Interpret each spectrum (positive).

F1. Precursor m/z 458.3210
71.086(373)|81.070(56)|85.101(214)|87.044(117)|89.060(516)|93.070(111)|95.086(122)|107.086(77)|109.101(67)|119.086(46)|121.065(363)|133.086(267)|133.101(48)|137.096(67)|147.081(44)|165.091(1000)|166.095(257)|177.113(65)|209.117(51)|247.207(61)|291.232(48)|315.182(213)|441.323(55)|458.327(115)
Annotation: By mass alone: 137.096 C9H13O+, 133.086 C6H13O3+, 121.065 C8H9O+, 109.101 C8H13+, 107.086 C8H11+, 95.086 C7H11+, 93.070 C7H9+, 89.060 C4H9O2+, 87.044 C4H7O2+, 85.101 C6H13+, 81.070 C6H9+, 71.086 C5H11+. Possible markers: 133.086 (polyethylene glycol unit), 89.060 (polyethylene glycol unit). Retention time: 389 s.

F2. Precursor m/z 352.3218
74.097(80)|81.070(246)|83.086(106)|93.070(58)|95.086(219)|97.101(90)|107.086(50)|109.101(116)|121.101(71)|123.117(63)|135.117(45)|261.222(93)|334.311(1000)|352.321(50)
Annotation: The ion is C22H42NO2+. This scan alone may not settle the call. Retention time: 384 s.
Annotated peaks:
74.097: C4H12N+
81.070: C6H9+
83.086: C6H11+
93.070: C7H9+
95.086: C7H11+
97.101: C7H13+
107.086: C8H11+
109.101: C8H13+
123.117: C9H15+
135.117: C10H15+
334.311: C22H40NO+ (H2O lost)
352.321: precursor

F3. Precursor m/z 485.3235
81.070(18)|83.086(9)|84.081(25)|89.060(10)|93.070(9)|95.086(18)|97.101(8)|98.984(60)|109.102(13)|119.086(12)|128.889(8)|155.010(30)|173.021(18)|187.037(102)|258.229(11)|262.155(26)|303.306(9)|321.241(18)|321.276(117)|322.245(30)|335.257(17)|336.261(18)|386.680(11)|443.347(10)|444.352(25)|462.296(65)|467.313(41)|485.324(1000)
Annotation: Precursor loses H2O to 467.313. By mass alone: 119.086 C9H11+, 109.102 C8H13+, 97.101 C7H13+, 95.086 C7H11+, 93.070 C7H9+, 89.060 C4H9O2+, 84.081 C5H10N+, 83.086 C6H11+, 81.070 C6H9+. Possible markers: 84.081 (lysine or pipecolate immonium). Retention time: 379 s.

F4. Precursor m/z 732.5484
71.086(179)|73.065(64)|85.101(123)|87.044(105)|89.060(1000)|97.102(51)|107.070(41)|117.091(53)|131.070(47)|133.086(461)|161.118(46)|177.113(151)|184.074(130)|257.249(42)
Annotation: Tentatively CCCCCCCCCCCCOCCOCCOCCOCCOCCOCCOCCOCCOCCOCCOCCOCCO or a related isomer (C36H74O13, [M+NH4]+). Class: Organooxygen compounds. Retention time: 415 s.
Annotated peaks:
71.086: C5H11+
73.065: C4H9O+
85.101: C6H13+
87.044: C4H7O2+
89.060: C4H9O2+
97.102: C7H13+
107.070: C4H11O3+
117.091: C6H13O2+
131.070: C6H11O3+
133.086: C6H13O3+
161.118: C8H17O3+
177.113: C8H17O4+
184.074: C9H12O4+•
Possible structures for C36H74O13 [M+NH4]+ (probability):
CCCCCCCCCCCCOCCOCCOCCOCCOCCOCCOCCOCCOCCOCCOCCOCCO: 0.52
other: 0.48

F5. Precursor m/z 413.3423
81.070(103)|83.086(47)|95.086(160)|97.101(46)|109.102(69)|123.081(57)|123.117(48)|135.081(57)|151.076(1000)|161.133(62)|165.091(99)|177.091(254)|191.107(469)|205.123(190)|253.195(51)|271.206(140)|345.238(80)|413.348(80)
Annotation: Best ion formula, uncertain: C28H45O2+. Class: Prenol lipids. Retention time: 410 s.
Annotated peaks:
81.070: C6H9+
83.086: C6H11+
95.086: C7H11+
97.101: C7H13+
109.102: C8H13+
123.081: C8H11O+
123.117: C9H15+
135.081: C9H11O+
151.076: C9H11O2+
161.133: C12H17+
165.091: C10H13O2+
177.091: C11H13O2+
191.107: C12H15O2+
205.123: C13H17O2+
253.195: C19H25+
271.206: C19H27O+

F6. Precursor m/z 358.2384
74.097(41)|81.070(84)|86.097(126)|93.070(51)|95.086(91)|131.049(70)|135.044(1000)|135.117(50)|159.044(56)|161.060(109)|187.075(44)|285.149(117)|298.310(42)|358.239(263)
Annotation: Tentatively CC(C)CNC(=O)C=CCCCCCCC=Cc1ccc2c(c1)OCO2 or a related isomer (C22H31NO3, [M+H]+). Class: Benzodioxoles. Retention time: 394 s.
Annotated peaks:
74.097: C4H12N+
81.070: C6H9+
86.097: C5H12N+
93.070: C7H9+
95.086: C7H11+
131.049: C9H7O+
135.044: C8H7O2+
135.117: C10H15+
159.044: C10H7O2+
161.060: C10H9O2+
187.075: C12H11O2+
285.149: C18H21O3+ (C4H11N lost)
358.239: precursor
Possible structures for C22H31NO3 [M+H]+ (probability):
CC(C)CNC(=O)C=CCCCCCCC=Cc1ccc2c(c1)OCO2: 0.26
11-(1,3-benzodioxol-5-yl)-N-butan-2-ylundeca-2,10-dienamide, CCC(C)NC(=O)C=CCCCCCCC=Cc1ccc2c(c1)OCO2: 0.03
other: 0.71

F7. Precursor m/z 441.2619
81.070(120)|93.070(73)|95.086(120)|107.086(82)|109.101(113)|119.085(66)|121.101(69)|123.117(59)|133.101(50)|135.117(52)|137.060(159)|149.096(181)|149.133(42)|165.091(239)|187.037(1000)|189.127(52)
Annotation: C25H38NaO5+; most likely C25H38O5 as [M+Na]+. No structure assigned. Retention time: 423 s.
Annotated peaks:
81.070: C6H9+
93.070: C7H9+
95.086: C7H11+
107.086: C8H11+
109.101: C8H13+
119.085: C9H11+
123.117: C9H15+
133.101: C10H13+
135.117: C10H15+
137.060: C8H9O2+
149.096: C10H13O+
149.133: C11H17+
165.091: C10H13O2+
187.037: C9H8NaO3+
189.127: C13H17O+

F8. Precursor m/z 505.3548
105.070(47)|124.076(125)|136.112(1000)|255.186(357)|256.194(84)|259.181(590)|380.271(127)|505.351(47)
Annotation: Candidate ion formulas, none certain: C31H45N4O2+, score 0.24. By mass alone: 136.112 C9H14N+, 124.076 C7H10NO+. Retention time: 372 s.

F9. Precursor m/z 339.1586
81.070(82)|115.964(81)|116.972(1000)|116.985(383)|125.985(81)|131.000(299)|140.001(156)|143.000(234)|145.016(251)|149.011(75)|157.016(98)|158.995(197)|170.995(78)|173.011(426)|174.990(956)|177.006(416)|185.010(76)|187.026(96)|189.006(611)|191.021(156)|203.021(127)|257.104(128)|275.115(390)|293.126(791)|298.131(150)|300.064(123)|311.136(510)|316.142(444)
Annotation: By mass alone: 81.070 C6H9+. Retention time: 377 s.

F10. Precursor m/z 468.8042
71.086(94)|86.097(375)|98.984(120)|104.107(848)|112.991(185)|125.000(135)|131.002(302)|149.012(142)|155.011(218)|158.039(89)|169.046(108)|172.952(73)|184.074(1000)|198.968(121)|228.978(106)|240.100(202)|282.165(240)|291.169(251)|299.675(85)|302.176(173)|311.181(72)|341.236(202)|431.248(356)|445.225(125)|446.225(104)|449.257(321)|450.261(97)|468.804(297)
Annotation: By mass alone: 104.107 C5H14NO+, 86.097 C5H12N+, 71.086 C5H11+. Possible markers: 104.107 (choline). Retention time: 399 s.

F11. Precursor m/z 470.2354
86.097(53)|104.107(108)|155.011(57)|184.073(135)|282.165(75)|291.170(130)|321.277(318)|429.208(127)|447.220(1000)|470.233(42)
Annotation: By mass alone: 104.107 C5H14NO+, 86.097 C5H12N+. Retention time: 398 s.

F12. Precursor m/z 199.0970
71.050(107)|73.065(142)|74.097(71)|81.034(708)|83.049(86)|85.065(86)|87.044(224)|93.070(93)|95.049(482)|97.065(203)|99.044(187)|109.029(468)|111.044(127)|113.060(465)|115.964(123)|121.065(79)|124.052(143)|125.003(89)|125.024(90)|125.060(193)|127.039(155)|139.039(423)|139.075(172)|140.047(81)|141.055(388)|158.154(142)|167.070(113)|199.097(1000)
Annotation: C10H15O4+; most likely C10H14O4 as [M+H]+. No structure assigned. Retention time: 373 s.
Annotated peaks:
71.050: C4H7O+
73.065: C4H9O+
81.034: C5H5O+
83.049: C5H7O+
85.065: C5H9O+
87.044: C4H7O2+
93.070: C7H9+
95.049: C6H7O+
97.065: C6H9O+
99.044: C5H7O2+
109.029: C6H5O2+ (C4H10O2 lost)
111.044: C6H7O2+ (C4H8O2 lost)
113.060: C6H9O2+ (C4H6O2 lost)
121.065: C8H9O+ (C2H6O3 lost)
124.052: C7H8O2+•
125.024: C6H5O3+ (C4H10O lost)
125.060: C7H9O2+ (C3H6O2 lost)
127.039: C6H7O3+ (C4H8O lost)
139.039: C7H7O3+ (C3H8O lost)
139.075: C8H11O2+ (C2H4O2 lost)
140.047: C7H8O3+•
141.055: C7H9O3+ (C3H6O lost)
167.070: C9H11O3+ (CH4O lost)
199.097: precursor
Possible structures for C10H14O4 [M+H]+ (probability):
2-[5-(methoxymethyl)furan-2-yl]-1,3-dioxane, COCc1ccc(C2OCCCO2)o1: 0.12
other: 0.88

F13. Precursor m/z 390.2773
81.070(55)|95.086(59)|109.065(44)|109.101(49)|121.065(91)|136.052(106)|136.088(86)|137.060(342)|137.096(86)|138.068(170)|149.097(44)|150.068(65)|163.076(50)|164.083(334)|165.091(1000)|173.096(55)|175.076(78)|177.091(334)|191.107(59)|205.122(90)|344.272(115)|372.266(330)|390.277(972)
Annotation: Candidate ion formulas, none certain: C20H41NO4P+, score 0.43. Precursor loses H2O to 372.266, CH2O2 to 344.272. By mass alone: 165.091 C10H13O2+, 137.096 C9H13O+, 137.060 C8H9O2+, 121.065 C8H9O+, 95.086 C7H11+, 81.070 C6H9+. Retention time: 424 s.

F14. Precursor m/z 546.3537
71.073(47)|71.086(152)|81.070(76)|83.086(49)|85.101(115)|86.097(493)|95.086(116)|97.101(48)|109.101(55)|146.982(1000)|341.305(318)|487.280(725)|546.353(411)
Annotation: C26H54NNaO7P+; most likely C26H54NO7P as [M+Na]+. No structure assigned. Class: Glycerophospholipids. Retention time: 383 s.
Annotated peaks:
71.086: C5H11+
81.070: C6H9+
83.086: C6H11+
85.101: C6H13+
86.097: C5H12N+
95.086: C7H11+
97.101: C7H13+
109.101: C8H13+
146.982: C2H5NaO4P+
341.305: C21H41O3+
487.280: C23H45NaO7P+ (C3H9N lost)
546.353: precursor

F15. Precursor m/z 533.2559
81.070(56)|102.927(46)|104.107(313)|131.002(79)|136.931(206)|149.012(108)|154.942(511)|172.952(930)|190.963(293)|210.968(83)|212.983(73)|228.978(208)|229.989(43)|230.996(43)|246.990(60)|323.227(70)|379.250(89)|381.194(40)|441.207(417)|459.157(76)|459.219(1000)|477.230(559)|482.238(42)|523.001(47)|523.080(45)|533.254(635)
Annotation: By mass alone: 104.107 C5H14NO+, 81.070 C6H9+. Possible markers: 104.107 (choline). Retention time: 369 s.

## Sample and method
The study covers: Homo sapiens, Solanum lycopersicum
MS platform: Q Exactive
This injection: extract: 70/30 methanol/water, SPE; method: C18-RTshift chromatography, positive mode, Q Exactive; group: mixture percent fecal 1_fecal 2_tomato_serum: 0_50_0_50; material: mixture of extracts
Study: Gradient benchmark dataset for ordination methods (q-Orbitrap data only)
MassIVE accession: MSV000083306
